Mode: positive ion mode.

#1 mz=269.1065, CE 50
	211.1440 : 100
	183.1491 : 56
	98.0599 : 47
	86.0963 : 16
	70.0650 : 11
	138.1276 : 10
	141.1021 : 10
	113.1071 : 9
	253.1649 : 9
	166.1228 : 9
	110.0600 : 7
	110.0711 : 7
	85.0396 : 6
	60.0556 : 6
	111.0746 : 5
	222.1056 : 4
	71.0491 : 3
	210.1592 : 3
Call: Composition C11H17N4O2S+; not identified further. This scan alone may not settle the call. Much of the strong signal is not assigned to this ion. Retention 2.8 min.

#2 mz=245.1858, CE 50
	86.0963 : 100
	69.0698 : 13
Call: Tentatively H-Leu-Ile-OH, CCC(C)C(NC(=O)C(N)CC(C)C)C(=O)O or a related isomer (C12H24N2O3, [M+H]+). Likely class: Carboxylic acids and derivatives. Confidence 0.52. Retention 2.8 min.
Peaks: m/z 69.0698 C5H9+; m/z 86.0963 C5H12N+
Chance of each structure for C12H24N2O3 [M+H]+: Isoleucylisoleucine, CCC(C)C(N)C(=O)NC(C(=O)O)C(C)CC: 0.06; Leucylleucine, CC(C)CC(N)C(=O)NC(CC(C)C)C(=O)O: 0.05; H-Leu-Ile-OH, CCC(C)C(NC(=O)C(N)CC(C)C)C(=O)O: 0.05; H-Ile-Leu-OH, CCC(C)C(N)C(=O)NC(CC(C)C)C(=O)O: 0.04; not listed: 0.80

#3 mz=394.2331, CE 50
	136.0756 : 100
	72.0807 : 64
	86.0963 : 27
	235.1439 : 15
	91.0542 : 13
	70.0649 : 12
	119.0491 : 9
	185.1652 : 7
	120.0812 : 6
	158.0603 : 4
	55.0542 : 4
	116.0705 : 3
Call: Tentatively Tyr-Val-Leu, CC(C)CC(NC(=O)C(NC(=O)C(N)Cc1ccc(O)cc1)C(C)C)C(=O)O or a related isomer (C20H31N3O5, [M+H]+). Confidence 0.52. Retention 2.8 min.
Peaks: m/z 70.0649 C4H8N+; m/z 72.0807 C4H10N+; m/z 86.0963 C5H12N+; m/z 91.0542 C7H7+; m/z 119.0491 C8H7O+; m/z 120.0812 C8H10N+; m/z 136.0756 C8H10NO+; m/z 185.1652 C10H21N2O+; m/z 235.1439 C13H19N2O2+
Chance of each structure for C20H31N3O5 [M+H]+: Tyr-Val-Leu, CC(C)CC(NC(=O)C(NC(=O)C(N)Cc1ccc(O)cc1)C(C)C)C(=O)O: 0.25; Tyr-Val-Ile, CCC(C)C(NC(=O)C(NC(=O)C(N)Cc1ccc(O)cc1)C(C)C)C(=O)O: 0.07; not listed: 0.68

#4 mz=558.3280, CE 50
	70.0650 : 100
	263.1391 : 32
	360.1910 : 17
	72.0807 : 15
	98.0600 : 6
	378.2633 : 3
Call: Likely CC(C)C(N)C(=O)NC(C(=O)N1CCCC1C(=O)N1CCCC1C(=O)NC(Cc1ccccc1)C(=O)O)C(C)C or a close isomer (C29H43N5O6, [M+H]+). Likely class: Polypeptides. Confidence 0.78. Retention 2.8 min.
Peaks: m/z 70.0650 C4H8N+; m/z 72.0807 C4H10N+; m/z 98.0600 C5H8NO+; m/z 263.1391 C14H19N2O3+; m/z 360.1910 C19H26N3O4+
Chance of each structure for C29H43N5O6 [M+H]+: CC(C)C(N)C(=O)NC(C(=O)N1CCCC1C(=O)N1CCCC1C(=O)NC(Cc1ccccc1)C(=O)O)C(C)C: 0.78; not listed: 0.22

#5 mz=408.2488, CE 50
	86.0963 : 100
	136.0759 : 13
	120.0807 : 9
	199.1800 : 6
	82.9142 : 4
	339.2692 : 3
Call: Tentatively Leu-Ile-Tyr, CCC(C)C(NC(=O)C(N)CC(C)C)C(=O)NC(Cc1ccc(O)cc1)C(=O)O or a related isomer (C21H33N3O5, [M+H]+). Likely class: Polypeptides. Confidence 0.52. Retention 2.8 min.
Peaks: m/z 86.0963 C5H12N+; m/z 120.0807 C8H10N+; m/z 136.0759 C8H10NO+; m/z 199.1800 C11H23N2O+
Chance of each structure for C21H33N3O5 [M+H]+: Leu-Leu-Tyr, CC(C)CC(N)C(=O)NC(CC(C)C)C(=O)NC(Cc1ccc(O)cc1)C(=O)O: 0.16; Ile-Leu-Tyr, CCC(C)C(N)C(=O)NC(CC(C)C)C(=O)NC(Cc1ccc(O)cc1)C(=O)O: 0.09; Leu-Ile-Tyr, CCC(C)C(NC(=O)C(N)CC(C)C)C(=O)NC(Cc1ccc(O)cc1)C(=O)O: 0.06; Ile-Ile-Tyr, CCC(C)C(N)C(=O)NC(C(=O)NC(Cc1ccc(O)cc1)C(=O)O)C(C)CC: 0.04; not listed: 0.65

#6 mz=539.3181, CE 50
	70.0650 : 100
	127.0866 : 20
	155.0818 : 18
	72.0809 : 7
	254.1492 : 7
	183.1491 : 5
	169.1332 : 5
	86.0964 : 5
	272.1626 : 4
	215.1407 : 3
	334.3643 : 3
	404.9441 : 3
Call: Tentatively CCC(C)C(NC(=O)C1CCCN1C(=O)CN)C(=O)NCC(=O)N1CCCC1C(=O)NC(C(=O)O)C(C)C or a related isomer (C25H42N6O7, [M+H]+). Likely class: Polypeptides. Confidence 0.51. Retention 2.8 min.
Peaks: m/z 70.0650 C4H8N+; m/z 72.0809 C4H10N+; m/z 86.0964 C5H12N+; m/z 127.0866 C6H11N2O+; m/z 155.0818 C7H11N2O2+; m/z 169.1332 C9H17N2O+; m/z 183.1491 C10H19N2O+; m/z 254.1492 C12H20N3O3+
Chance of each structure for C25H42N6O7 [M+H]+: CCC(C)C(NC(=O)C1CCCN1C(=O)CN)C(=O)NCC(=O)N1CCCC1C(=O)NC(C(=O)O)C(C)C: 0.18; CC(C)CC(NC(=O)C1CCCN1C(=O)CN)C(=O)NCC(=O)N1CCCC1C(=O)NC(C(=O)O)C(C)C (in silico): 0.05; not listed: 0.77

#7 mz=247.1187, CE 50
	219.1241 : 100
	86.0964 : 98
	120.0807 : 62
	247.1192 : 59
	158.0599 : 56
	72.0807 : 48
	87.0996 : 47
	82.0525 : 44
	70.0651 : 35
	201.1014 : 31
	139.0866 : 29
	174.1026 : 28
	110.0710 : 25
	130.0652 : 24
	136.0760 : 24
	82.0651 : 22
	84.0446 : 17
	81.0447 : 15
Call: Ion formula probably C12H15N4O2+. Confidence 0.54. The spectrum may be mixed. Retention 2.8 min.
Peaks: m/z 70.0651 C4H8N+; m/z 72.0807 C4H10N+; m/z 81.0447 C4H5N2+; m/z 82.0651 C5H8N+; m/z 84.0446 C4H6NO+; m/z 110.0710 C5H8N3+; m/z 120.0807 C8H10N+; m/z 130.0652 C9H8N+; m/z 136.0760 C8H10NO+; m/z 139.0866 C7H11N2O+; m/z 158.0599 C10H8NO+ loss of C2H7N3O; m/z 174.1026 C10H12N3+ loss of C2H3NO2; m/z 219.1241 C11H15N4O+ loss of CO; m/z 247.1192 precursor
Chance of each structure for C12H14N4O2 [M+H]+: O=C1NC(Cc2cnc[nH]2)C(=O)N2C=CCCC12 (in silico): 0.08; CC(C)C=c1[nH]c(=O)c(=Cc2c[nH]cn2)nc1O: 0.03; not listed: 0.89

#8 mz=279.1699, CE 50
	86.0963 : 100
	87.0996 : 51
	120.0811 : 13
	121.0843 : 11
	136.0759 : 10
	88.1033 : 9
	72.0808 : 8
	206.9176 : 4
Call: Tentatively H-Leu-Phe-OH, CC(C)CC(N)C(=O)NC(Cc1ccccc1)C(=O)O or a related isomer (C15H22N2O3, [M+H]+). Likely class: Carboxylic acids and derivatives. Confidence 0.64. Retention 2.8 min.
Peaks: m/z 72.0808 C4H10N+; m/z 86.0963 C5H12N+; m/z 120.0811 C8H10N+; m/z 136.0759 C8H10NO+
Chance of each structure for C15H22N2O3 [M+H]+: H-Leu-Phe-OH, CC(C)CC(N)C(=O)NC(Cc1ccccc1)C(=O)O: 0.36; H-Ile-Phe, CCC(C)C(N)C(=O)NC(Cc1ccccc1)C(=O)O: 0.05; not listed: 0.59

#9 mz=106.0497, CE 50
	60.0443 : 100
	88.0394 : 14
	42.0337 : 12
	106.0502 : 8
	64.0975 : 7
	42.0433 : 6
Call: Tentatively SERINE, NC(CO)C(=O)O or a related isomer (C3H7NO3, [M+H]+). Likely class: Carboxylic acids and derivatives. Confidence 0.53. Retention 2.8 min.
Peaks: m/z 42.0337 C2H4N+ loss of CH2O2 + H2O; m/z 60.0443 C2H6NO+ loss of CH2O2; m/z 88.0394 C3H6NO2+ loss of H2O; m/z 106.0502 precursor
Chance of each structure for C3H7NO3 [M+H]+: SERINE, NC(CO)C(=O)O: 0.42; not listed: 0.58

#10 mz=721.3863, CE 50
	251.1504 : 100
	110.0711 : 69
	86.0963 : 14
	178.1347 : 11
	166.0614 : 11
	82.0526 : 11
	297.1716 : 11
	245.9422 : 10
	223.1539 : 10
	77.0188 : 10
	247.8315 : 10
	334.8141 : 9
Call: Low-mass fragments fit 110.0711 C5H8N3+, 86.0963 C5H12N+. Retention 2.8 min.

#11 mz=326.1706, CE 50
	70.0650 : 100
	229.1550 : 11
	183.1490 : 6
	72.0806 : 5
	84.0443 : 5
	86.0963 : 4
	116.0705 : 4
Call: C15H24N3O5+; most likely C15H23N3O5 as [M+H]+. No structure assigned. Confidence 0.77. The spectrum may be mixed. Retention 2.8 min.
Peaks: m/z 70.0650 C4H8N+; m/z 72.0806 C4H10N+; m/z 84.0443 C4H6NO+; m/z 183.1490 C10H19N2O+; m/z 229.1550 C11H21N2O3+ loss of C4H3NO2
Chance of each structure for C15H23N3O5 [M+H]+: CC(C)C(NC(=O)C1CCCN1C(=O)C1CCC(=O)N1)C(=O)O (in silico): 0.10; not listed: 0.90

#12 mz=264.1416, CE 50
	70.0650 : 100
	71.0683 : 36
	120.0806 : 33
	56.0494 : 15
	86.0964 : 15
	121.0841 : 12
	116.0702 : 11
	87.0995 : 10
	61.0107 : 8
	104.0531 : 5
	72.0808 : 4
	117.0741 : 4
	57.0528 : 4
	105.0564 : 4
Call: Ion formula probably C14H19N2O3+. The selected precursor is its M+1 isotope peak. Confidence 0.72. Retention 2.8 min.

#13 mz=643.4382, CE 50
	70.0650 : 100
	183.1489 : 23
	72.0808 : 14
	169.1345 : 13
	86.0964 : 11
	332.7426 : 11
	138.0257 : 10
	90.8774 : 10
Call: Ion formula probably C31H59N6O8+. Confidence 0.57. Retention 2.8 min.
Peaks: m/z 70.0650 C4H8N+; m/z 72.0808 C4H10N+; m/z 86.0964 C5H12N+; m/z 183.1489 C10H19N2O+

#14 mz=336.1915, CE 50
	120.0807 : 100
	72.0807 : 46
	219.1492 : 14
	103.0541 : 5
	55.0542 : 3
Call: C17H26N3O4+; most likely C17H25N3O4 as [M+H]+. No structure assigned. Confidence 1.00. Retention 2.8 min.
Peaks: m/z 72.0807 C4H10N+; m/z 103.0541 C8H7+; m/z 120.0807 C8H10N+; m/z 219.1492 C13H19N2O+
Chance of each structure for C17H25N3O4 [M+H]+: Phe-Val-Ala, CC(NC(=O)C(NC(=O)C(N)Cc1ccccc1)C(C)C)C(=O)O: 0.30; Val-Phe-Ala, CC(NC(=O)C(Cc1ccccc1)NC(=O)C(N)C(C)C)C(=O)O: 0.09; Val-Ala-Phe, CC(NC(=O)C(N)C(C)C)C(=O)NC(Cc1ccccc1)C(=O)O: 0.04; not listed: 0.57

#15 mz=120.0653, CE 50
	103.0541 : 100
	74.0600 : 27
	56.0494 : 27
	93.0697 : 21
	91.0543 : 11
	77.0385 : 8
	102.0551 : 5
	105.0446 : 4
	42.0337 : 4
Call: Composition C4H10NO3+; not identified further. Retention 2.8 min.

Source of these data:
Sample origin: Escherichia coli
Mass spectrometer: Thermo Orbitrap Exploris 240
Sample: material: culture supernatant; time: 2 h; dose: 4x MIC; strain: clinical isolate
Title: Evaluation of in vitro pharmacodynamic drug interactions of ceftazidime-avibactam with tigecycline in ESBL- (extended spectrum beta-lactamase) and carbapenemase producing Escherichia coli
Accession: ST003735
